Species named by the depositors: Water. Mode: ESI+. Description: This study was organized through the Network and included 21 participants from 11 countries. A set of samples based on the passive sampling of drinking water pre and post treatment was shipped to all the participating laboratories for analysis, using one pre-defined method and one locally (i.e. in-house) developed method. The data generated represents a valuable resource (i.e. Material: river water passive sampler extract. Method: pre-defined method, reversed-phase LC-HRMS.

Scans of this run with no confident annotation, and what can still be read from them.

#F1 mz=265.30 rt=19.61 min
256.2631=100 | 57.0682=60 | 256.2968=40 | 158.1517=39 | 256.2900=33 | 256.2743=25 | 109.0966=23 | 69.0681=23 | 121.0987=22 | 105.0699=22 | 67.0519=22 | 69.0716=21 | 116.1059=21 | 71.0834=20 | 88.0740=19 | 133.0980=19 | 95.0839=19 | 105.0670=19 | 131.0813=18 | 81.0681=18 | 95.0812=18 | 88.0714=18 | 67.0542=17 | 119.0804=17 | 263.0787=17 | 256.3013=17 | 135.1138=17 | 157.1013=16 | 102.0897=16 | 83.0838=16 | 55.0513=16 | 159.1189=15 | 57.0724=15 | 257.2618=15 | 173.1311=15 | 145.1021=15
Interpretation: No confident match or formula.

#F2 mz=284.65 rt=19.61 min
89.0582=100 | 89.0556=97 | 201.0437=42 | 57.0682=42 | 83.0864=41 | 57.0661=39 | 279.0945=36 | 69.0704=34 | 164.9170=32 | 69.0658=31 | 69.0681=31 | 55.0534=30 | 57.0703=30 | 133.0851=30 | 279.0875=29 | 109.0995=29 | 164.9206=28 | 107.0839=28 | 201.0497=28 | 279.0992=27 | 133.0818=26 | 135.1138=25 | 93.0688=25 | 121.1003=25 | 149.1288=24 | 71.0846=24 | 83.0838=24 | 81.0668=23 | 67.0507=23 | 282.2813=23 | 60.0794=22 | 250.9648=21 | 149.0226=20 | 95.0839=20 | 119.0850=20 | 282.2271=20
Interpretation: Fragments with one fitting formula: 57.0703 C4H9+.

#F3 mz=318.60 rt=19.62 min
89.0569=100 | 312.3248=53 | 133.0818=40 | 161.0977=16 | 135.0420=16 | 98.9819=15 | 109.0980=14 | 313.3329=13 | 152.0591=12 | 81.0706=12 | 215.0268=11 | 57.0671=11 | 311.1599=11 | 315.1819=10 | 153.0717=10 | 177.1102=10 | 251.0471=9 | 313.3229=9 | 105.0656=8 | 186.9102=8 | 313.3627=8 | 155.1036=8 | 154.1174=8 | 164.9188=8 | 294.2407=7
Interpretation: Fragments with one fitting formula: 105.0656 C3H9N2O2+.

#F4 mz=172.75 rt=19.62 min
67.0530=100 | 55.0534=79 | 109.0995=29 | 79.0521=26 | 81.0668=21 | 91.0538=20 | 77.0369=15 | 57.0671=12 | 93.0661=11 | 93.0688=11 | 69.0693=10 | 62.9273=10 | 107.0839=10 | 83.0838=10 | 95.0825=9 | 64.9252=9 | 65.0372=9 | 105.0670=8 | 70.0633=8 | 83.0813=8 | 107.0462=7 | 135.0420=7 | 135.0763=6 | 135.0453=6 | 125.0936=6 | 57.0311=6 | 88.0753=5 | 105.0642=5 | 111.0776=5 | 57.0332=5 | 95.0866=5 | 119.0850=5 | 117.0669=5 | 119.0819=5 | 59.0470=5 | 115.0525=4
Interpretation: Unassigned.

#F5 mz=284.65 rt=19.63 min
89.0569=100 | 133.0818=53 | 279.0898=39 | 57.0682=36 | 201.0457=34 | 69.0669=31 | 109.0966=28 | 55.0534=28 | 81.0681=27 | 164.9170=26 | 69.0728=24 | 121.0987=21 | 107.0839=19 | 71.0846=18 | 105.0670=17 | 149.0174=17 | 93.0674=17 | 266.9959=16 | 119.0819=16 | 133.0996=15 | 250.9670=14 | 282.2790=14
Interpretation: No confident match or formula.

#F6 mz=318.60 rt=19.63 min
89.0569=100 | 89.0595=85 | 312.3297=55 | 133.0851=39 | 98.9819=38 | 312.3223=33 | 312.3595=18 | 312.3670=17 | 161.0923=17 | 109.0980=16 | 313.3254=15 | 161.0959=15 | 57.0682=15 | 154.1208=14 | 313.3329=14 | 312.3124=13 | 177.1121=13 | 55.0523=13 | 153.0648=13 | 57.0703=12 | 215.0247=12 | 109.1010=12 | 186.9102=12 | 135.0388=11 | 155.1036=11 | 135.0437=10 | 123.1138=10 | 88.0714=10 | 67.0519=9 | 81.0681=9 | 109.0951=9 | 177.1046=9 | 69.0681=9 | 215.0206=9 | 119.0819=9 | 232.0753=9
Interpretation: Fragments with one fitting formula: 109.1010 C8H13+, 89.0595 C4H9O2+, 57.0703 C4H9+.

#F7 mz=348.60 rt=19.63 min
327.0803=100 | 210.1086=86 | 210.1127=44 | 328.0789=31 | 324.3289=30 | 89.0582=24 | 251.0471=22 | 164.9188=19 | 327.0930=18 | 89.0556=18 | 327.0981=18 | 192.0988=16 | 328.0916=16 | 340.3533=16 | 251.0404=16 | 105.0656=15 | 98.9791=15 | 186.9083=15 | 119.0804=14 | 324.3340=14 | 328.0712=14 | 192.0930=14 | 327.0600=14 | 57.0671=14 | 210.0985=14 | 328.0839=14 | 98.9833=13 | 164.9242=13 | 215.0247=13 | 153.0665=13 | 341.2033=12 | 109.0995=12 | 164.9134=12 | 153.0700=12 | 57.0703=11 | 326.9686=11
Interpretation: Fragments with one fitting formula: 105.0656 C3H9N2O2+, 57.0703 C4H9+.

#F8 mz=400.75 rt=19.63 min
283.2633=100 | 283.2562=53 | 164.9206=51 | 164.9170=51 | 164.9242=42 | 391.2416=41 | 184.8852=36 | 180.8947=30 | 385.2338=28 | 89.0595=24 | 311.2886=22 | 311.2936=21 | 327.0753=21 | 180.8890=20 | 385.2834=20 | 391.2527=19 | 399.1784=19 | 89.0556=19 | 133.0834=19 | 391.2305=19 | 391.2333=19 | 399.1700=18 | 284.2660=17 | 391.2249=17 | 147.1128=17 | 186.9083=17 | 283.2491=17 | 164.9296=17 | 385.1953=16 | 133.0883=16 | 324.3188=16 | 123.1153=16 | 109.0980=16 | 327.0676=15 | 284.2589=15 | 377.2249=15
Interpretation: Fragments with one fitting formula: 147.1128 C6H15N2O2+, 89.0595 C4H9O2+.

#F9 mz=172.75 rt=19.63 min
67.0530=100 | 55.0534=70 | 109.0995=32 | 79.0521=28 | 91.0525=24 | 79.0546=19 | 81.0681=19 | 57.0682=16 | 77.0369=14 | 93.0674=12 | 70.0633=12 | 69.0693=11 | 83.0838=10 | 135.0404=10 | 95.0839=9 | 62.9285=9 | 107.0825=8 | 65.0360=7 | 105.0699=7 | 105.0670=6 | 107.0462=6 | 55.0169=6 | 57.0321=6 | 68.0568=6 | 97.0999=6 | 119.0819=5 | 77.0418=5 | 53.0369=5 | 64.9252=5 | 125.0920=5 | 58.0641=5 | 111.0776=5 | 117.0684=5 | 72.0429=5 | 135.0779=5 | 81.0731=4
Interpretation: No annotation.

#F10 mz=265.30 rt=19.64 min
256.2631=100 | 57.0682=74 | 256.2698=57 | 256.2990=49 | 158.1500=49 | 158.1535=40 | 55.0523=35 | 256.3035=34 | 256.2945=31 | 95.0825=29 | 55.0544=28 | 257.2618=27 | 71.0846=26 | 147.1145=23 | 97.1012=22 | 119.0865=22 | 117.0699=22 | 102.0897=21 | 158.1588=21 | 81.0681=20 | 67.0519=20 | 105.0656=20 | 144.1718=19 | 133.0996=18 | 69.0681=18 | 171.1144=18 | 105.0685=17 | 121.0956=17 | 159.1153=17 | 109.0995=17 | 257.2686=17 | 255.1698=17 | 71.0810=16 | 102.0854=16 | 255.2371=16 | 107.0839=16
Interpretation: Fragments with one fitting formula: 55.0544 C4H7+.

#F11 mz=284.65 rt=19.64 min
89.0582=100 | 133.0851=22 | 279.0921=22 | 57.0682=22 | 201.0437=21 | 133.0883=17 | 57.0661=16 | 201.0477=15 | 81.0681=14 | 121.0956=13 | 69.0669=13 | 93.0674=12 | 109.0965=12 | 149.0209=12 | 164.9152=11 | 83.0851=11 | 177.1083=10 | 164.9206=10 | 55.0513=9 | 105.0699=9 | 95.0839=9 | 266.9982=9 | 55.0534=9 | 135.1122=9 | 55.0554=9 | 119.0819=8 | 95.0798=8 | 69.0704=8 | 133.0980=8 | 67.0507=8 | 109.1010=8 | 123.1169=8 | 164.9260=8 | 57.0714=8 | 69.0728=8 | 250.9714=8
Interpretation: Unknown.

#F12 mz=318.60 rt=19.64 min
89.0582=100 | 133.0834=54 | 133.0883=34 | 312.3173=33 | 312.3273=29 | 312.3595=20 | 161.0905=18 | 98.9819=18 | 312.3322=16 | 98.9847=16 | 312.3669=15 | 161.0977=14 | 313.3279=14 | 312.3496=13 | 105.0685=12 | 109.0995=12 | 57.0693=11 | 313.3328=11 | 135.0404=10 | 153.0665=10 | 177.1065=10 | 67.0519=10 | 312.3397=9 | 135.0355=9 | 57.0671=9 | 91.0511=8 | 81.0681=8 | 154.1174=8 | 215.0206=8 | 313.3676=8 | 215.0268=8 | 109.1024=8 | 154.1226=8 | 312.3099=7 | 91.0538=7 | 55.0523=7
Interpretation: Not annotated.

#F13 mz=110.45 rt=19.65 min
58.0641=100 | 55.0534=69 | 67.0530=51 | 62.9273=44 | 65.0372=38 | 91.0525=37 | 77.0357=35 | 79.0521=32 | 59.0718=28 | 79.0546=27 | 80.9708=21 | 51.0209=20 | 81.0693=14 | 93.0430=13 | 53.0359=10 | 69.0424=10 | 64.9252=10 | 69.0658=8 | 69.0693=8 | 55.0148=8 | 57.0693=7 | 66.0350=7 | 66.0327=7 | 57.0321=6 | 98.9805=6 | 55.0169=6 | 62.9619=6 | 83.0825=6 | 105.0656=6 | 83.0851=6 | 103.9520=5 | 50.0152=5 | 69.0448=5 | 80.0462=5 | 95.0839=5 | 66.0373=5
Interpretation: Not annotated.

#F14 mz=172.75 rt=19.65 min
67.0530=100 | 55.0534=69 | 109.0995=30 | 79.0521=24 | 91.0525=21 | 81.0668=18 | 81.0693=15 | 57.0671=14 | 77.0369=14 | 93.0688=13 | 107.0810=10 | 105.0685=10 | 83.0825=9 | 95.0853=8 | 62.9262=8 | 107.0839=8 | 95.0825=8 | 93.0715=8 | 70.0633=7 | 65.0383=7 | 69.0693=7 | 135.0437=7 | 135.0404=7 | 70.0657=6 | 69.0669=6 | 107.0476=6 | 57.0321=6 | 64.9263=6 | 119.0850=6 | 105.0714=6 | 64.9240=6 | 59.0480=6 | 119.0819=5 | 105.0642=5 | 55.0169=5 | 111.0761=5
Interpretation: No annotation.

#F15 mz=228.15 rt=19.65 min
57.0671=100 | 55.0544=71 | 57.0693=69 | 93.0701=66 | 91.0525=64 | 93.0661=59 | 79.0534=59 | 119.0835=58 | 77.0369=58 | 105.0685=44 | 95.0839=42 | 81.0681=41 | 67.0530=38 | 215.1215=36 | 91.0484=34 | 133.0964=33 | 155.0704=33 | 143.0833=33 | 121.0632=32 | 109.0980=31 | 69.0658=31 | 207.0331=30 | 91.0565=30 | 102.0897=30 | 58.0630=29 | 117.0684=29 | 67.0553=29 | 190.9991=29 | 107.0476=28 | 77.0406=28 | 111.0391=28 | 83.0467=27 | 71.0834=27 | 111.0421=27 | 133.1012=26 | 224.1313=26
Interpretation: Fragments with one fitting formula: 133.1012 C10H13+, 93.0701 C7H9+, 55.0544 C4H7+.
